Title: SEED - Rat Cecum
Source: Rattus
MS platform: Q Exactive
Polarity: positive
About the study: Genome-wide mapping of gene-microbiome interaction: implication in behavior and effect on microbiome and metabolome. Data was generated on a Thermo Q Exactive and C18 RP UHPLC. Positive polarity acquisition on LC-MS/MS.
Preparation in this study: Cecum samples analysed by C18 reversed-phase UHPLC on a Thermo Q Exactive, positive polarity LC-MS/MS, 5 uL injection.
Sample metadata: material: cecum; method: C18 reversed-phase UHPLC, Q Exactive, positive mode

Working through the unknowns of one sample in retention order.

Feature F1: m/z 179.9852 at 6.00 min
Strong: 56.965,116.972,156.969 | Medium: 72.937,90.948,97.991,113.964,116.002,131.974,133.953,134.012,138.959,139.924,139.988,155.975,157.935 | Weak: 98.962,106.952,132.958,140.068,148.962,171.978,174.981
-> Reads as inorganic or metal-containing ion.

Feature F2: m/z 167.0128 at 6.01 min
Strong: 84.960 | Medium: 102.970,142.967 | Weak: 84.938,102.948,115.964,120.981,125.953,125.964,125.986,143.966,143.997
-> Reads as inorganic or metal-containing ion.

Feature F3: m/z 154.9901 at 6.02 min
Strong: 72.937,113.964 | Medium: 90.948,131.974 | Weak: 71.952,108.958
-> Reads as inorganic or metal-containing ion.

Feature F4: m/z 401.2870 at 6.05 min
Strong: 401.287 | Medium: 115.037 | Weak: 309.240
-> Tentative composition C20H42NaO6+.
Peak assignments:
  m/z 401.287 C20H42NaO6+ precursor
  m/z 309.240 C17H34NaO3+ (C3H8O3 lost)
  m/z 115.037 C3H8NaO3+

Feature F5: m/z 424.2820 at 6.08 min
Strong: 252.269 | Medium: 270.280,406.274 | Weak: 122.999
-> Likely formula C20H42NO6P ([M+H]+, ion C20H43NO6P+).
Peak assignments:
  m/z 270.280 C17H36NO+
  m/z 252.269 C17H34N+

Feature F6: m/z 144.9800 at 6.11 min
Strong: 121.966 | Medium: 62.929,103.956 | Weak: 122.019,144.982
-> Reads as inorganic or metal-containing ion. This scan alone may not settle the call.

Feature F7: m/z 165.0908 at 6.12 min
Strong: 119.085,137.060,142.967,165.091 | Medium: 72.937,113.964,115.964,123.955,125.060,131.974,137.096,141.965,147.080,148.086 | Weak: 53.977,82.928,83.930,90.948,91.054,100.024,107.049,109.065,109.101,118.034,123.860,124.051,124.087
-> Likely formula C10H12O2 ([M+H]+, ion C10H13O2+).

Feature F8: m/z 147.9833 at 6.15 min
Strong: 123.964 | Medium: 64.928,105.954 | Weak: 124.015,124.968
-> Reads as inorganic or metal-containing ion.

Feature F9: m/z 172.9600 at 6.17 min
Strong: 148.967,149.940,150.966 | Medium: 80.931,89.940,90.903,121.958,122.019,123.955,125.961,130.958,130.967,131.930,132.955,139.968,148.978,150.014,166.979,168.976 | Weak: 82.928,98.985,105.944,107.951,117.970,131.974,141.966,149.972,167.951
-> Reads as inorganic or metal-containing ion.

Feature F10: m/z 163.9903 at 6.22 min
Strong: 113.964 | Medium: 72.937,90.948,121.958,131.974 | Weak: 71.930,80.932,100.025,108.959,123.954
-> Reads as inorganic or metal-containing ion.

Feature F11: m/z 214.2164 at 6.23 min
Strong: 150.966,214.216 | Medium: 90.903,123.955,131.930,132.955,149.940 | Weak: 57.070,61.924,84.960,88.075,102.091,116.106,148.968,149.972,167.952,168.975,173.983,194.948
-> Reads as inorganic or metal-containing ion.

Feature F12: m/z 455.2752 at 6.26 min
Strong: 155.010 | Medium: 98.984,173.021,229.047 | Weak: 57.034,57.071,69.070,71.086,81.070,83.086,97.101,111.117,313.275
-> Tentatively the lipid LPG O-15:1 (C21H43O8P, [M+H]+).
Peak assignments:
  m/z 229.047 C6H14O7P+
  m/z 173.021 C3H10O6P+
  m/z 155.010 C3H8O5P+
  m/z 98.984 H4O4P+
  m/z 97.101 C7H13+
  m/z 83.086 C6H11+
  m/z 69.070 C5H9+
  m/z 57.071 C4H9+
  m/z 57.034 C3H5O+

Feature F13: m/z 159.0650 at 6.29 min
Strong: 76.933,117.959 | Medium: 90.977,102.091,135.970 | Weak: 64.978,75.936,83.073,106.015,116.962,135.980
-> Reads as inorganic or metal-containing ion.

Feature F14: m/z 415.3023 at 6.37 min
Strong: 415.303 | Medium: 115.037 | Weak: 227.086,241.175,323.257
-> Tentative composition C21H44NaO6+. This scan alone may not settle the call.
Peak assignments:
  m/z 415.303 C21H44NaO6+ precursor
  m/z 115.037 C3H8NaO3+

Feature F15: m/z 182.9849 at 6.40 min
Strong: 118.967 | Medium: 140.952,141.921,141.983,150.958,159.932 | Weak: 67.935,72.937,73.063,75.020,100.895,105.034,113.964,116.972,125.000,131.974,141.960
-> Reads as inorganic or metal-containing ion.

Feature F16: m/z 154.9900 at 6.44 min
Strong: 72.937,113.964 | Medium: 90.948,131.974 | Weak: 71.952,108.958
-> Reads as inorganic or metal-containing ion.

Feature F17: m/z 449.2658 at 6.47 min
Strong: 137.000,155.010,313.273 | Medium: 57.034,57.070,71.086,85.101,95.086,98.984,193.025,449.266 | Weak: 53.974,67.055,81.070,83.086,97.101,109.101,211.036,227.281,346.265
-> Tentative composition C22H42O7P+. Another ion of the same compound would help confirm this.
Peak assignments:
  m/z 449.266 C22H42O7P+ precursor
  m/z 313.273 C19H37O3+
  m/z 211.036 C6H12O6P+
  m/z 193.025 C6H10O5P+
  m/z 155.010 C3H8O5P+
  m/z 137.000 C3H6O4P+
  m/z 109.101 C8H13+
  m/z 98.984 H4O4P+
  m/z 95.086 C7H11+
  m/z 85.101 C6H13+
  m/z 83.086 C6H11+
  m/z 81.070 C6H9+
  m/z 71.086 C5H11+
  m/z 67.055 C5H7+
  m/z 57.070 C4H9+
  m/z 57.034 C3H5O+

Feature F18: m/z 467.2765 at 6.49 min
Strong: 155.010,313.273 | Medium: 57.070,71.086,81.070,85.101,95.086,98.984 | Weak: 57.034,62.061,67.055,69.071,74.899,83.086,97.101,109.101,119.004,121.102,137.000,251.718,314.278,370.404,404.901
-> Tentative composition C22H44O8P+.
Peak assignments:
  m/z 313.273 C19H37O3+
  m/z 155.010 C3H8O5P+
  m/z 137.000 C3H6O4P+
  m/z 121.102 C9H13+
  m/z 109.101 C8H13+
  m/z 98.984 H4O4P+
  m/z 97.101 C7H13+
  m/z 95.086 C7H11+
  m/z 85.101 C6H13+
  m/z 83.086 C6H11+
  m/z 81.070 C6H9+
  m/z 71.086 C5H11+
  m/z 69.071 C5H9+
  m/z 67.055 C5H7+
  m/z 57.070 C4H9+
  m/z 57.034 C3H5O+

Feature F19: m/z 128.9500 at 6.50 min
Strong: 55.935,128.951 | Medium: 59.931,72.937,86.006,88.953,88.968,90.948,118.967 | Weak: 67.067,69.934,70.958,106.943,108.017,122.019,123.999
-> Reads as inorganic or metal-containing ion.
